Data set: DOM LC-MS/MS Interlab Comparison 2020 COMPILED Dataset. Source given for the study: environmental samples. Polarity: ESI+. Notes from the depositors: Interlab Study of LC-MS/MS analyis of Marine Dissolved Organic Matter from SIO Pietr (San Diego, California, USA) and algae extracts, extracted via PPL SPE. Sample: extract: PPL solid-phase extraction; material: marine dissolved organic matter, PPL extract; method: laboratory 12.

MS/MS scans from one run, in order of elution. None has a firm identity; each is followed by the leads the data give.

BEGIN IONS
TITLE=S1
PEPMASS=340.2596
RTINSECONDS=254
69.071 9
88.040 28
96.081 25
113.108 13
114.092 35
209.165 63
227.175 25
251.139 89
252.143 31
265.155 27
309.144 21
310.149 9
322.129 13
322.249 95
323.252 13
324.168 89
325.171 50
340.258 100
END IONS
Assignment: Best ion formula, uncertain: C18H34N3O3+. This scan alone may not settle the call.

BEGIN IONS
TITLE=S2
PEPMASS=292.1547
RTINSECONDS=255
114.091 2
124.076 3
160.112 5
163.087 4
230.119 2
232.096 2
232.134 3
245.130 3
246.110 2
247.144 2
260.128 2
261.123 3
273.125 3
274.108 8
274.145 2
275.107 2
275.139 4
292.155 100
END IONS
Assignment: Best ion formula, uncertain: C16H22NO4+. This scan alone may not settle the call.
Peaks:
m/z 114.091 C6H12NO+
m/z 124.076 C7H10NO+
m/z 160.112 C11H14N+
m/z 230.119 C14H16NO2+ (C2H6O2 lost)
m/z 232.134 C14H18NO2+ (C2H4O2 lost)
m/z 260.128 C15H18NO3+ (CH4O lost)
m/z 274.145 C16H20NO3+ (H2O lost)
m/z 292.155 C16H22NO4+ (precursor)

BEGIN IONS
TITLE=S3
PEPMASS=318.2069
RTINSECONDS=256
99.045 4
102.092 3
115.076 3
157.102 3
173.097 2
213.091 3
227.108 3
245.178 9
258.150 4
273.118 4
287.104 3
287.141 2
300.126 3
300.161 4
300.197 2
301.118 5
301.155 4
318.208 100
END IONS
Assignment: Best ion formula, uncertain: C19H28NO3+.
Peaks:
m/z 99.045 C5H7O2+
m/z 115.076 C6H11O2+
m/z 157.102 C12H13+
m/z 173.097 C12H13O+
m/z 245.178 C16H23NO+•
m/z 258.150 C16H20NO2+ (C3H8O lost)
m/z 300.197 C19H26NO2+ (H2O lost)
m/z 318.208 C19H28NO3+ (precursor)

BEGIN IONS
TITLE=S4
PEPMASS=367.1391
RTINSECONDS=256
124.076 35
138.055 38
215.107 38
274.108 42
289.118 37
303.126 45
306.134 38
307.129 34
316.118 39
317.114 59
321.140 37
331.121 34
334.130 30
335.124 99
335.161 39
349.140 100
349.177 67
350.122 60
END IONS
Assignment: Ion formula C18H23O8+; adduct and structure open. This scan alone may not settle the call.

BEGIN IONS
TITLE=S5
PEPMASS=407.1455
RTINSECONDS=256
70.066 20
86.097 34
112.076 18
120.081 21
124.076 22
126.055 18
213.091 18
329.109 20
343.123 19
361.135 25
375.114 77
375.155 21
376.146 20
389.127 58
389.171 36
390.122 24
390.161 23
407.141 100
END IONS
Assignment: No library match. No confident formula. Small ions: 124.076 C7H10NO+, 120.081 C8H10N+, 86.097 C5H12N+, 70.066 C4H8N+. Commonly read as 120.081 (phenylalanine immonium), 86.097 (leucine or isoleucine immonium), 70.066 (proline immonium), though other structures fit.

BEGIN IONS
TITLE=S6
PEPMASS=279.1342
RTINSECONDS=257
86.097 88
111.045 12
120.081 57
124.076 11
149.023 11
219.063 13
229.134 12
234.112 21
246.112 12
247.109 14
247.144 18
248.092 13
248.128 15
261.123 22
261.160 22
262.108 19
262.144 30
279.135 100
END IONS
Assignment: Best ion formula, uncertain: C14H19N2O4+. This scan alone may not settle the call.
Peaks:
m/z 86.097 C5H12N+
m/z 111.045 C6H7O2+
m/z 120.081 C8H10N+
m/z 124.076 C7H10NO+
m/z 149.023 C8H5O3+
m/z 234.112 C13H16NO3+ (CH3NO lost)
m/z 247.109 C13H15N2O3+ (CH4O lost)
m/z 248.092 C13H14NO4+ (CH5N lost)
m/z 261.123 C14H17N2O3+ (H2O lost)
m/z 262.108 C14H16NO4+ (NH3 lost)
m/z 279.135 C14H19N2O4+ (precursor)

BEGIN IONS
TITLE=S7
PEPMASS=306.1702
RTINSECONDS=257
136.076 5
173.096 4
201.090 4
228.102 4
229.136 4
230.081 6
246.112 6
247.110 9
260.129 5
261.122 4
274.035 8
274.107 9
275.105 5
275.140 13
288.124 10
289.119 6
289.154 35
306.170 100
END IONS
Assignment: Ion formula C17H24NO4+; adduct and structure open. This scan alone may not settle the call.

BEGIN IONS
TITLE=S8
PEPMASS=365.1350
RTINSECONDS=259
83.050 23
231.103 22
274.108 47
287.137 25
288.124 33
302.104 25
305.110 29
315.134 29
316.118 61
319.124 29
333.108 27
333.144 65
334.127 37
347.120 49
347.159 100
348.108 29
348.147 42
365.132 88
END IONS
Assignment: Likely metal adduct ion.

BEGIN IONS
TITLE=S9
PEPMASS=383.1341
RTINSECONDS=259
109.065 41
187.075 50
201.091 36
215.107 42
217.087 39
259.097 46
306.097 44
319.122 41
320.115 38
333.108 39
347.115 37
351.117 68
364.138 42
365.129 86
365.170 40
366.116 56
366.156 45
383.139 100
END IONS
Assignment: Best ion formula, uncertain: C18H23O9+.
Peaks:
m/z 109.065 C7H9O+
m/z 187.075 C12H11O2+
m/z 201.091 C13H13O2+
m/z 215.107 C14H15O2+
m/z 217.087 C13H13O3+
m/z 259.097 C15H15O4+
m/z 306.097 C12H18O9+•
m/z 347.115 C18H19O7+ (2 H2O lost)
m/z 383.139 C18H23O9+ (precursor)

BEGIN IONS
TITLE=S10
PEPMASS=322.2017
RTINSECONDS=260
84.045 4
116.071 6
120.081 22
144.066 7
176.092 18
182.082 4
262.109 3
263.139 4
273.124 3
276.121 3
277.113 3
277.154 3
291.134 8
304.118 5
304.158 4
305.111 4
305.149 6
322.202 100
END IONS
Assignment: Best ion formula, uncertain: C18H28NO4+.
Peaks:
m/z 84.045 C4H6NO+
m/z 116.071 C5H10NO2+
m/z 120.081 C8H10N+
m/z 144.066 C6H10NO3+
m/z 176.092 C7H14NO4+
m/z 182.082 C9H12NO3+
m/z 322.202 C18H28NO4+ (precursor)

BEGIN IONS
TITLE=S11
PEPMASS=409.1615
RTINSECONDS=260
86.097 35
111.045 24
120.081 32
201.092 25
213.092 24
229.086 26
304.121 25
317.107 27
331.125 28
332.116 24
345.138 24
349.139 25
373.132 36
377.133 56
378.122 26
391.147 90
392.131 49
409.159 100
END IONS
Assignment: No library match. No confident formula. Mass differences fit CH5N to 378.122. Small ions: 120.081 C8H10N+, 111.045 C6H7O2+, 86.097 C5H12N+. Commonly read as 120.081 (phenylalanine immonium), 86.097 (leucine or isoleucine immonium), though other structures fit.

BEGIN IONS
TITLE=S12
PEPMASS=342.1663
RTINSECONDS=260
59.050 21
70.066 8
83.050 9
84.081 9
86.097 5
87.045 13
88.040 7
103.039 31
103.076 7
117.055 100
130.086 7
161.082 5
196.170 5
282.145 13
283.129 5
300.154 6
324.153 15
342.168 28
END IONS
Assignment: Best ion formula, uncertain: C15H24N3O6+.
Peaks:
m/z 59.050 C3H7O+
m/z 70.066 C4H8N+
m/z 83.050 C5H7O+
m/z 84.081 C5H10N+
m/z 86.097 C5H12N+
m/z 87.045 C4H7O2+
m/z 88.040 C3H6NO2+
m/z 103.039 C4H7O3+
m/z 103.076 C5H11O2+
m/z 117.055 C5H9O3+
m/z 130.086 C6H12NO2+
m/z 161.082 C7H13O4+
m/z 196.170 C12H22NO+
m/z 282.145 C13H20N3O4+ (C2H4O2 lost)
m/z 283.129 C13H19N2O5+ (C2H5NO lost)
m/z 342.168 C15H24N3O6+ (precursor)

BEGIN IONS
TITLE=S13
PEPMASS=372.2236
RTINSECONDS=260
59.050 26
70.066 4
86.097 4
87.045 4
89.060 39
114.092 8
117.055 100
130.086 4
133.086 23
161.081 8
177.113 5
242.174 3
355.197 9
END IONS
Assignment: [M+NH4]+ of C15H30O9, probably COC(=O)COCCOCCOCCOCCOCCOCCO. Class: Carboxylic acids and derivatives.
Possible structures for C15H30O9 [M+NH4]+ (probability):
COC(=O)COCCOCCOCCOCCOCCOCCO, p=0.70
O=C(O)CCOCCOCCOCCOCCOCCOCCO, p=0.05
none of these, p=0.25
Peaks:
m/z 59.050 C3H7O+
m/z 89.060 C4H9O2+ (piece *CCOCCO)
m/z 117.055 C5H9O3+
m/z 161.081 C7H13O4+
m/z 177.113 C8H17O4+ (piece *CCOCCOCCOCCO)
m/z 355.197 C15H31O9+ (NH3 lost)

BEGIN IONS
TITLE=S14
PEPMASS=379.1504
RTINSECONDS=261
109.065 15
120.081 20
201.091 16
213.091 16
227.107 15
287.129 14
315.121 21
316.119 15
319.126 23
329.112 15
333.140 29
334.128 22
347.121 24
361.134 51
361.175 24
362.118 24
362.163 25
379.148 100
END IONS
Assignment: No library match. No confident formula. Small ions: 120.081 C8H10N+, 109.065 C7H9O+. Commonly read as 120.081 (phenylalanine immonium), though other structures fit.

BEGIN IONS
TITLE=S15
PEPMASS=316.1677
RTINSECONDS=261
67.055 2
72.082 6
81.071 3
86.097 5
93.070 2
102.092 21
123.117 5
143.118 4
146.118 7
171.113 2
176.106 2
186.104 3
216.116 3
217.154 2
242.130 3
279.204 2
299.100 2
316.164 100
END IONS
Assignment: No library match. No confident formula. Small ions: 123.117 C9H15+, 102.092 C5H12NO+, 93.070 C7H9+, 86.097 C5H12N+, 81.071 C6H9+, 72.082 C4H10N+, 67.055 C5H7+. Commonly read as 86.097 (leucine or isoleucine immonium), though other structures fit.
